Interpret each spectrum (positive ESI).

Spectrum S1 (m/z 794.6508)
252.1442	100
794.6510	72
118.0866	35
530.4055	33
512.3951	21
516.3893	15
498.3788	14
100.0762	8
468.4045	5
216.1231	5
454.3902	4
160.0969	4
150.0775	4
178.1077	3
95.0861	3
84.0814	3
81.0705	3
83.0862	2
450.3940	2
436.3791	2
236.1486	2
Ion formula probably C47H88NO8+. (p = 0.56). Retention 388 s.
Peaks: 794.6510 C47H88NO8+ (precursor); 530.4055 C29H56NO7+; 516.3893 C28H54NO7+; 512.3951 C29H54NO6+; 498.3788 C28H52NO6+; 468.4045 C28H54NO4+; 454.3902 C27H52NO4+; 252.1442 C10H22NO6+; 216.1231 C10H18NO4+; 160.0969 C7H14NO3+; 118.0866 C5H12NO2+; 100.0762 C5H10NO+

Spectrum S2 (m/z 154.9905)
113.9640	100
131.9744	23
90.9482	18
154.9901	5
Likely inorganic or metal-containing ion. (p = 0.80). Retention 486 s.

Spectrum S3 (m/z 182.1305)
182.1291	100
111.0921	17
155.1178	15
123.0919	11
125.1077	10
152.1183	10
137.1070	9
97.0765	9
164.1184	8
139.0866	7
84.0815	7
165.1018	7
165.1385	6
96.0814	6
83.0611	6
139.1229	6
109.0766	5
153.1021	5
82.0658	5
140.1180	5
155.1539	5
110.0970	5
By mass alone: 164.1184 C9H14N3+, 152.1183 C8H14N3+, 140.1180 C7H14N3+, 139.1229 C8H15N2+, 139.0866 C7H11N2O+, 125.1077 C7H13N2+, 123.0919 C7H11N2+, 111.0921 C6H11N2+, 110.0970 C7H12N+, 109.0766 C6H9N2+, 97.0765 C5H9N2+, 96.0814 C6H10N+, 84.0815 C5H10N+, 83.0611 C4H7N2+, 82.0658 C5H8N+. Possible markers: 84.0815 (lysine or pipecolate immonium). Retention 17 s.

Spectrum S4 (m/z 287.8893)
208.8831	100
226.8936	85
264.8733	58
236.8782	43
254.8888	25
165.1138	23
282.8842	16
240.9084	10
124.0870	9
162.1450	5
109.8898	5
Likely inorganic or metal-containing ion. (p = 0.80). Retention 487 s.

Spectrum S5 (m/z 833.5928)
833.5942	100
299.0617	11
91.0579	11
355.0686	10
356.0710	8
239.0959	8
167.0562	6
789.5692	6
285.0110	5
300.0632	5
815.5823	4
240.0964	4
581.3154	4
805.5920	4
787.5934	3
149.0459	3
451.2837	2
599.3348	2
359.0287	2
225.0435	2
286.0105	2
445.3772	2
Likely siloxane background ion. (p = 0.95). Retention 446 s.

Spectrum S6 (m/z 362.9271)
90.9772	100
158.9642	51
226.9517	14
Probably not a sample metabolite as such: salt cluster ion, C5H5O10Na6+. (p = 0.94). Retention 33 s.

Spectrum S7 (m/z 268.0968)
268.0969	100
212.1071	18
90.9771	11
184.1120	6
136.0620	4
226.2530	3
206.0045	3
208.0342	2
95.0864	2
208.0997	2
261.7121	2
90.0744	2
Ion formula probably C16H14NO3+. A better scan would help confirm this. Retention 334 s.

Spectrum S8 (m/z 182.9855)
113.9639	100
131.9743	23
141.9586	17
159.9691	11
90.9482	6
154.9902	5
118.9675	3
Likely inorganic or metal-containing ion. (p = 0.80). Retention 485 s.

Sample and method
MS platform: Q Exactive
Run type: blank
Title: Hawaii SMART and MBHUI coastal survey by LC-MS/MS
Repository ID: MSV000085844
